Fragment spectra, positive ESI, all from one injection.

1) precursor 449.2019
(155.070, 100) = C8H11O3+
(87.044, 88) = C4H7O2+
(173.081, 32) = C8H13O4+
(259.117, 19) = C12H19O6+ (C8H14O5 lost)
(191.091, 17) = C8H15O5+
(105.055, 17) = C4H9O3+
(234.113, 9)
(99.044, 8) = C5H7O2+
(173.096, 7) = C12H13O+
(119.086, 6) = C9H11+
(277.129, 6) = C12H21O7+ (C8H12O4 lost)
(121.101, 6) = C9H13+
(145.101, 6) = C11H13+
(135.080, 6) = C9H11O+
(133.102, 6) = C10H13+
(414.198, 5)
(241.105, 5)
(109.065, 5) = C7H9O+
(149.096, 5) = C10H13O+
(81.070, 5) = C6H9+
(93.070, 5) = C7H9+
(107.086, 5) = C8H11+
(431.206, 5)
(109.101, 4) = C8H13+
(147.080, 4) = C10H11O+
(95.086, 4) = C7H11+
(413.190, 4)
(171.117, 4) = C13H15+
What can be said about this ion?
[M+H]+ of C20H32O11; a weak lead is CC(O)CC(=O)OC(C)CC(=O)OC(C)CC(=O)OC(C)CC(=O)OC(C)CC(=O)O or something close to it. Class: Carboxylic acids and derivatives. Observed at 440 s.
Candidates for C20H32O11 [M+H]+, with the chance of each: CC(O)CC(=O)OC(C)CC(=O)OC(C)CC(=O)OC(C)CC(=O)OC(C)CC(=O)O: 31%; other: 69%

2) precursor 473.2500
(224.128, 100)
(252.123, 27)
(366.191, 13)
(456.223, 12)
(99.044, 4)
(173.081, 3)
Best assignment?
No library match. Formula candidates: C22H37N2O9+ (score 0.73, explains 100%); C23H41N2O4S2+ (score 0.23, explains 97%). If C22H37N2O9+: fragments: 456.223 C22H34NO9+, 366.191 C19H28NO6+, 252.123 C13H18NO4+, 224.128 C12H18NO3+, 99.044 C5H7O2+. Losses from the precursor: NH3 to 456.223. Observed at 488 s.

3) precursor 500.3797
(117.091, 100) = C6H13O2+
(175.133, 42) = C9H19O3+
(233.175, 14) = C12H25O4+
(115.075, 11) = C6H11O2+
(483.353, 7) = C24H51O9+ (NH3 lost)
(99.081, 5) = C6H11O+
(101.096, 3)
(251.185, 3)
(309.227, 3)
(291.217, 3)
(97.065, 2)
Identity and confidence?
[M+NH4]+ of C24H50O9, probably PPG (8), CC(O)COC(C)COC(C)COC(C)COC(C)COC(C)COC(C)COC(C)CO. Observed at 472 s.
Candidates for C24H50O9 [M+NH4]+, with the chance of each: PPG (8), CC(O)COC(C)COC(C)COC(C)COC(C)COC(C)COC(C)COC(C)CO: 77%; OCCCOCCCOCCCOCCCOCCCOCCCOCCCOCCCO: 5%; CC(O)COC(C)COC(C)COC(C)COCC(C)OCC(C)OCC(C)OCC(C)O: 4%; other: 14%

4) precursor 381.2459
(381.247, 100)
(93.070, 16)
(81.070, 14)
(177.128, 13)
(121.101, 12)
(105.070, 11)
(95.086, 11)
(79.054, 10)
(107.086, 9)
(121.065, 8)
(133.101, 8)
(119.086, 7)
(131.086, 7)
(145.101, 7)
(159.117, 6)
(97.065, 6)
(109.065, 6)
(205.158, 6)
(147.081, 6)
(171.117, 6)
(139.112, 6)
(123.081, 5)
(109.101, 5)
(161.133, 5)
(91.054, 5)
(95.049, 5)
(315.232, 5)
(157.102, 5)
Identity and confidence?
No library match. Formula candidates: C22H37O3S+ (score 0.57, explains 100%). If C22H37O3S+: assigned ions: 315.232 C21H31O2+, 205.158 C14H21O+, 177.128 C12H17O+, 171.117 C13H15+, 161.133 C12H17+, 159.117 C12H15+, 157.102 C12H13+, 147.081 C10H11O+, 145.101 C11H13+, 139.112 C9H15O+, 133.101 C10H13+, 131.086 C10H11+, 123.081 C8H11O+, 121.101 C9H13+, 121.065 C8H9O+, 119.086 C9H11+, 109.101 C8H13+, 109.065 C7H9O+, 107.086 C8H11+, 105.070 C8H9+, 97.065 C6H9O+, 95.086 C7H11+, 95.049 C6H7O+, 93.070 C7H9+, 91.054 C7H7+, 81.070 C6H9+, 79.054 C6H7+. Observed at 479 s.

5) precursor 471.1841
(471.184, 100) = C20H32NaO11+ (precursor)
(281.100, 41) = C12H18NaO6+ (C8H14O5 lost)
(195.063, 26) = C8H12NaO4+
(299.110, 25) = C12H20NaO7+ (C8H12O4 lost)
(367.137, 17) = C16H24NaO8+ (C4H8O3 lost)
(213.074, 17) = C8H14NaO5+
(385.147, 15) = C16H26NaO9+ (C4H6O2 lost)
(121.101, 1)
(127.037, 1)
(81.070, 1)
(107.086, 1)
(109.065, 1)
(145.101, 1)
(93.070, 1)
(135.080, 1)
(149.096, 1)
(109.101, 1)
(165.091, 1)
(119.086, 1)
(95.086, 1)
(99.044, 1)
What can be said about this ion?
[M+Na]+ of C20H32O11, probably CC(O)CC(=O)OC(C)CC(=O)OC(C)CC(=O)OC(C)CC(=O)OC(C)CC(=O)O. Observed at 441 s.
Candidates for C20H32O11 [M+Na]+, with the chance of each: CC(O)CC(=O)OC(C)CC(=O)OC(C)CC(=O)OC(C)CC(=O)OC(C)CC(=O)O: 77%; other: 23%

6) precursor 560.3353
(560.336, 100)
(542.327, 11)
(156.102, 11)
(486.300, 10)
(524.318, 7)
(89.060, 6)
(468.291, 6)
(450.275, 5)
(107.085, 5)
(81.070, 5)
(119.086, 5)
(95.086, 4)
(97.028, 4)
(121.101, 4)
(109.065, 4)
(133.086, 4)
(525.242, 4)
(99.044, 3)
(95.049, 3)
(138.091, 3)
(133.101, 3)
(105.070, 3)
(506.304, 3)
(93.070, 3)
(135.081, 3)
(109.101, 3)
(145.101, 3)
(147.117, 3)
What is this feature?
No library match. No confident formula. Losses from the precursor: 3 H2O to 506.304. Low-mass fragments fit 156.102 C8H14NO2+, 147.117 C11H15+, 145.101 C11H13+, 138.091 C8H12NO+, 135.081 C9H11O+, 133.101 C10H13+, 133.086 C6H13O3+, 121.101 C9H13+, 119.086 C9H11+, 109.101 C8H13+, 109.065 C7H9O+, 107.085 C8H11+, 105.070 C8H9+, 99.044 C5H7O2+, 97.028 C5H5O2+, 95.086 C7H11+, 95.049 C6H7O+, 93.070 C7H9+, 89.060 C4H9O2+, 81.070 C6H9+. Observed at 461 s.

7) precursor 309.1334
(149.023, 100) = C8H5O3+ (C8H16O3 lost)
(125.096, 95) = C8H13O+ (C8H8O5 lost)
(97.101, 83) = C7H13+
(143.107, 64) = C8H15O2+ (C8H6O4 lost)
(83.086, 22) = C6H11+
(107.086, 12) = C8H11+
(263.164, 8)
(245.154, 8)
(81.070, 7) = C6H9+
(83.049, 5) = C5H7O+
(291.160, 4)
(167.034, 4) = C8H7O4+ (C8H14O2 lost)
(163.112, 4)
(291.196, 4)
(85.065, 3)
(79.055, 3)
(145.101, 3)
(159.117, 3)
(121.101, 3)
(191.106, 2)
(133.101, 2)
(217.159, 2)
(95.086, 2)
(119.086, 2)
(273.149, 2)
(231.138, 2)
(109.065, 2)
(123.081, 2)
Identity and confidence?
Likely Mono-(2-ethyl-5-carboxypentyl) phthalate, CCC(CCCC(=O)O)COC(=O)c1ccccc1C(=O)O or a close isomer (C16H20O6, [M+H]+). Observed at 463 s.
Candidates for C16H20O6 [M+H]+, with the chance of each: Mono-(2-ethyl-5-carboxypentyl) phthalate, CCC(CCCC(=O)O)COC(=O)c1ccccc1C(=O)O: 48%; mono[2-(carboxymethyl)hexyl] phthalate, CCCCC(COC(=O)c1ccccc1C(=O)O)CC(=O)O: 18%; mono(7-carboxyheptyl) phthalate, O=C(O)CCCCCCCOC(=O)c1ccccc1C(=O)O: 4%; Mono(2-ethyl-5-carboxypentyl) terephthalate, CCC(CCCC(=O)O)COC(=O)c1ccc(C(=O)O)cc1: 3%; other: 27%

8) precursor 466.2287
(155.070, 100) = C8H11O3+
(87.044, 68) = C4H7O2+
(259.118, 37) = C12H19O6+
(173.081, 34) = C8H13O4+
(191.091, 19) = C8H15O5+
(277.128, 16) = C12H21O7+ (C8H15NO4 lost)
(105.055, 13) = C4H9O3+
(241.107, 10) = C12H17O5+
(345.155, 8) = C16H25O8+ (C4H11NO3 lost)
(363.165, 5) = C16H27O9+ (C4H9NO2 lost)
Annotation?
[M+NH4]+ of C20H32O11, probably CC(O)CC(=O)OC(C)CC(=O)OC(C)CC(=O)OC(C)CC(=O)OC(C)CC(=O)O. Observed at 441 s.
Candidates for C20H32O11 [M+NH4]+, with the chance of each: CC(O)CC(=O)OC(C)CC(=O)OC(C)CC(=O)OC(C)CC(=O)OC(C)CC(=O)O: 74%; other: 26%

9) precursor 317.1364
(317.138, 100) = C16H22NaO5+ (precursor)
(169.120, 50) = C8H18NaO2+ (C8H4O3 lost)
(189.016, 16) = C8H6NaO4+ (C8H16O lost)
(243.121, 15)
(141.055, 14) = C7H9O3+ (C9H13NaO2 lost)
(187.060, 13) = C8H11O5+ (C8H11Na lost)
(85.029, 13) = C4H5O2+
(299.166, 12)
(97.065, 9) = C6H9O+
(271.171, 8)
(299.202, 7)
(107.086, 6) = C8H11+
(95.086, 6) = C7H11+
(119.086, 6) = C9H11+ (C7H11NaO5 lost)
(145.101, 6) = C11H13+ (C5H9NaO5 lost)
(157.101, 6) = C12H13+ (C4H9NaO5 lost)
(171.005, 6)
(171.117, 6) = C13H15+ (C3H7NaO5 lost)
(281.155, 6)
(93.070, 6) = C7H9+
(239.108, 5)
(133.101, 5) = C10H13+ (C6H9NaO5 lost)
(197.133, 5) = C15H17+ (CH5NaO5 lost)
(183.117, 5) = C14H15+ (C2H7NaO5 lost)
(81.070, 5) = C6H9+
(159.066, 5) = C7H11O4+ (C9H11NaO lost)
(159.117, 5) = C12H15+ (C4H7NaO5 lost)
(105.070, 5) = C8H9+
Identity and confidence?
Likely Mono(2-ethyl-5-hydroxyhexyl)phthalate, CCC(CCC(C)O)COC(=O)c1ccccc1C(=O)O or a close isomer (C16H22O5, [M+Na]+). Observed at 473 s.
Candidates for C16H22O5 [M+Na]+, with the chance of each: Mono(2-ethyl-5-hydroxyhexyl)phthalate, CCC(CCC(C)O)COC(=O)c1ccccc1C(=O)O: 30%; other: 70%

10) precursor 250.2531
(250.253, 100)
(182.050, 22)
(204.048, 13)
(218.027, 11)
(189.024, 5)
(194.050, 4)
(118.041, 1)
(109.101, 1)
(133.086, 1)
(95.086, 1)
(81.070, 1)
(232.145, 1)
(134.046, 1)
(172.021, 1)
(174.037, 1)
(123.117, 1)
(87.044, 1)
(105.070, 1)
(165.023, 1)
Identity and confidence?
Ion formula probably C17H32N+. A better scan would help confirm this. Observed at 432 s.

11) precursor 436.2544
(201.112, 100) = C10H17O4+
(129.055, 56) = C6H9O3+
(147.065, 44) = C6H11O4+
(111.044, 43) = C6H7O2+
(101.060, 22) = C5H9O2+
(183.102, 15) = C10H15O3+
(329.159, 11)
(401.216, 5)
(83.049, 4) = C5H7O+
(311.148, 3)
(347.170, 2)
What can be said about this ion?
[M+NH4]+ of C20H34O9; best candidate, uncertain: (AA-BD)2 linear, O=C(O)CCCCC(=O)OCCCCOC(=O)CCCCC(=O)OCCCCO. Observed at 449 s.
Candidates for C20H34O9 [M+NH4]+, with the chance of each: (AA-BD)2 linear, O=C(O)CCCCC(=O)OCCCCOC(=O)CCCCC(=O)OCCCCO: 63%; other: 37%

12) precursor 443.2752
(228.123, 100) = C11H18NO4+
(168.102, 99) = C9H14NO2+
(401.265, 85) = C20H37N2O6+ (C2H2O lost)
(84.081, 73) = C5H10N+
(99.044, 70) = C5H7O2+
(89.060, 63) = C4H9O2+
(383.254, 50) = C20H35N2O5+ (C2H4O2 lost)
(101.060, 46) = C5H9O2+
(133.086, 44) = C6H13O3+
(231.135, 40) = C10H19N2O4+
(227.140, 39) = C11H19N2O3+
(273.145, 30) = C12H21N2O5+ (C10H18O2 lost)
(167.118, 30) = C9H15N2O+
(81.070, 22) = C6H9+
(119.086, 19) = C9H11+
(95.049, 18) = C6H7O+
(95.086, 18) = C7H11+
(107.085, 18) = C8H11+
(93.070, 17) = C7H9+
(121.101, 17) = C9H13+
(213.124, 16) = C10H17N2O3+
(145.101, 16) = C11H13+
(109.065, 16) = C7H9O+
(117.091, 15) = C6H13O2+
(99.081, 15) = C6H11O+
(425.273, 14)
(133.101, 14) = C10H13+
(135.081, 14) = C9H11O+
What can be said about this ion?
Ion C22H39N2O7+, likely [M+H]+ of C22H38N2O7; structure open. Observed at 442 s.

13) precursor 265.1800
(220.178, 100)
(191.107, 74) = C12H15O2+ (C4H10O lost)
(265.180, 44) = C16H25O3+ (precursor)
(247.169, 37) = C16H23O2+ (H2O lost)
(219.174, 24) = C15H23O+ (CH2O2 lost)
(205.159, 21) = C14H21O+ (C2H4O2 lost)
(247.133, 17)
(145.101, 16) = C11H13+ (C5H12O3 lost)
(159.117, 16) = C12H15+ (C4H10O3 lost)
(219.139, 13) = C14H19O2+ (C2H6O lost)
(205.123, 13) = C13H17O2+ (C3H8O lost)
(119.086, 10) = C9H11+ (C7H14O3 lost)
(107.086, 10) = C8H11+ (C8H14O3 lost)
(163.112, 9) = C11H15O+ (C5H10O2 lost)
(201.164, 9) = C15H21+ (CH2O2 + H2O lost)
(173.133, 9) = C13H17+ (C3H8O3 lost)
(95.086, 9) = C7H11+ (C9H14O3 lost)
(201.128, 9) = C14H17O+ (C2H8O2 lost)
(121.101, 8) = C9H13+ (C7H12O3 lost)
(149.096, 8) = C10H13O+ (C6H12O2 lost)
(133.101, 8) = C10H13+ (C6H12O3 lost)
(109.101, 8) = C8H13+ (C8H12O3 lost)
(187.112, 7) = C13H15O+ (C3H10O2 lost)
(131.086, 7) = C10H11+ (C6H14O3 lost)
(105.070, 7) = C8H9+ (C8H16O3 lost)
(93.070, 7) = C7H9+ (C9H16O3 lost)
(81.070, 6) = C6H9+ (C10H16O3 lost)
(233.117, 6)
Best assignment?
Composition C16H25O3+; not identified further. Observed at 468 s.

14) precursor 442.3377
(117.091, 100) = C6H13O2+
(99.044, 75) = C5H7O2+
(175.133, 41) = C9H19O3+
(89.060, 30) = C4H9O2+
(407.208, 19)
(233.175, 18) = C12H25O4+
(133.086, 18) = C6H13O3+
(115.075, 15) = C6H11O2+
(425.310, 11) = C21H45O8+ (NH3 lost)
(99.080, 11) = C6H11O+
(407.168, 9)
(389.198, 9)
(343.191, 8)
(81.070, 8) = C6H9+
(361.205, 7)
(87.044, 6) = C4H7O2+
(379.171, 6)
(107.086, 6) = C8H11+
(97.065, 6) = C6H9O+
(361.161, 6)
(251.186, 6) = C12H27O5+ (C9H21NO3 lost)
(121.101, 6) = C9H13+
(109.065, 5) = C7H9O+
(95.086, 5) = C7H11+
(424.288, 5)
(371.186, 5)
(109.101, 5) = C8H13+
(133.101, 5) = C10H13+
What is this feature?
[M+NH4]+ of C21H44O8; a weak lead is PPG (7), CC(O)COC(C)COC(C)COC(C)COC(C)COC(C)COC(C)CO or something close to it. Observed at 436 s.

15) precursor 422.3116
(277.217, 100) = C18H29O2+ (C3H15NO5 lost)
(387.177, 49)
(405.190, 45)
(295.228, 44) = C18H31O3+ (C3H13NO4 lost)
(369.264, 31) = C21H37O5+ (2 H2O + NH3 lost)
(387.266, 30)
(359.186, 29)
(341.175, 26)
(95.086, 26) = C7H11+
(81.070, 24) = C6H9+
(165.128, 22) = C11H17O+
(121.101, 20) = C9H13+
(107.086, 20) = C8H11+
(369.168, 19)
(105.070, 19) = C8H9+
(93.070, 19) = C7H9+
(109.101, 19) = C8H13+
(147.117, 18) = C11H15+
(119.086, 18) = C9H11+
(113.096, 17) = C7H13O+
(133.101, 17) = C10H13+
(149.096, 16) = C10H13O+
(387.219, 16)
(139.112, 15) = C9H15O+
(351.255, 14)
(145.101, 14) = C11H13+
(369.208, 14)
(95.049, 14) = C6H7O+
What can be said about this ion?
Tentatively the lipid MG 18:1;O3 (C21H40O7, [M+NH4]+). Observed at 467 s.

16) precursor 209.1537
(209.154, 100) = C13H21O2+ (precursor)
(125.096, 48) = C8H13O+ (C5H8O lost)
(153.091, 14) = C9H13O2+ (C4H8 lost)
(107.086, 12) = C8H11+ (C5H10O2 lost)
(191.143, 9) = C13H19O+ (H2O lost)
(163.058, 8)
(121.101, 8) = C9H13+ (C4H8O2 lost)
(93.070, 7) = C7H9+ (C6H12O2 lost)
(149.096, 7) = C10H13O+ (C3H8O lost)
(163.148, 6) = C12H19+ (CH2O2 lost)
(135.081, 5) = C9H11O+ (C4H10O lost)
(173.133, 5) = C13H17+ (2 H2O lost)
(133.101, 5) = C10H13+ (C3H8O2 lost)
(135.117, 5) = C10H15+ (C3H6O2 lost)
(109.101, 5) = C8H13+ (C5H8O2 lost)
(81.070, 5) = C6H9+ (C7H12O2 lost)
(99.044, 5) = C5H7O2+ (C8H14 lost)
(151.112, 5) = C10H15O+ (C3H6O lost)
(109.065, 5) = C7H9O+ (C6H12O lost)
(149.133, 4) = C11H17+ (C2H4O2 lost)
(191.070, 4)
(95.086, 4) = C7H11+ (C6H10O2 lost)
(163.112, 4) = C11H15O+ (C2H6O lost)
(191.107, 4)
(177.055, 4)
(145.102, 3) = C11H13+ (C2H8O2 lost)
(131.086, 3) = C10H11+ (C3H10O2 lost)
(105.070, 3) = C8H9+ (C5H12O2 lost)
Best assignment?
Composition C13H21O2+; not identified further. A better scan would help confirm this. Observed at 436 s.

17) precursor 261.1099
(261.110, 100) = C13H18NaO4+ (precursor)
(243.139, 8)
(243.100, 4) = C13H16NaO3+ (H2O lost)
(215.143, 4)
(99.044, 4) = C5H7O2+ (C8H11NaO2 lost)
(201.127, 3)
(159.117, 3) = C12H15+ (CH3NaO4 lost)
(95.086, 3) = C7H11+ (C6H7NaO4 lost)
(201.091, 2) = C13H13O2+ (H5NaO2 lost)
(145.101, 2) = C11H13+ (C2H5NaO4 lost)
(107.085, 2) = C8H11+ (C5H7NaO4 lost)
(173.133, 2)
(159.081, 2) = C11H11O+ (C2H7NaO3 lost)
(173.096, 2) = C12H13O+ (CH5NaO3 lost)
(215.107, 2)
(133.101, 2) = C10H13+ (C3H5NaO4 lost)
(161.096, 2) = C11H13O+ (C2H5NaO3 lost)
(157.101, 2) = C12H13+ (CH5NaO4 lost)
(81.070, 2) = C6H9+ (C7H9NaO4 lost)
(131.086, 2) = C10H11+ (C3H7NaO4 lost)
(243.176, 2)
(197.133, 2)
(147.117, 2) = C11H15+ (C2H3NaO4 lost)
(187.112, 2) = C13H15O+ (H3NaO3 lost)
(119.086, 2) = C9H11+ (C4H7NaO4 lost)
(229.125, 2)
(143.070, 2) = C7H11O3+ (C6H7NaO lost)
(123.080, 2) = C8H11O+ (C5H7NaO3 lost)
Annotation?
Ion C13H18NaO4+, likely [M+Na]+ of C13H18O4; structure open. Observed at 460 s.

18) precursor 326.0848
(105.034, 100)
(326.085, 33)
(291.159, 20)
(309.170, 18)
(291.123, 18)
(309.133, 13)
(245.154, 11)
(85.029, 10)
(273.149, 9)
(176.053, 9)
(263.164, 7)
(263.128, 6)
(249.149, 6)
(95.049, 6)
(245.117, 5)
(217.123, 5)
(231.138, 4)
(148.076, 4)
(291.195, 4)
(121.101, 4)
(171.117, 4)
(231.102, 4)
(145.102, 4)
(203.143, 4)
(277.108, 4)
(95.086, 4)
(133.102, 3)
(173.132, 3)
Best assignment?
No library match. Formula candidates: C18H16NO3S+ (score 0.29, explains 39%). Low-mass fragments fit 95.049 C6H7O+, 85.029 C4H5O2+. Observed at 426 s.

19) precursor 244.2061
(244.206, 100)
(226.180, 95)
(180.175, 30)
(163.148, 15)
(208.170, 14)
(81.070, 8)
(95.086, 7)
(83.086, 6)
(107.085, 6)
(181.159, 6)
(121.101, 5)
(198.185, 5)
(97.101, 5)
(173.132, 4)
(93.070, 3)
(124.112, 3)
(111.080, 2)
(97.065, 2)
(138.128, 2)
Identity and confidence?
Composition C17H26N+; not identified further. A better scan would help confirm this. Observed at 446 s.

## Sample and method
Source given for the study: environmental samples
Acquired on: Q Exactive
Study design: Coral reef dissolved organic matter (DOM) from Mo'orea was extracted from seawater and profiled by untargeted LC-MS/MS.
Setting: coral reef, Mo'orea
Method: Q Exactive LC-MS/MS, PPL extract
Material: seawater DOM (PPL extract)
Study: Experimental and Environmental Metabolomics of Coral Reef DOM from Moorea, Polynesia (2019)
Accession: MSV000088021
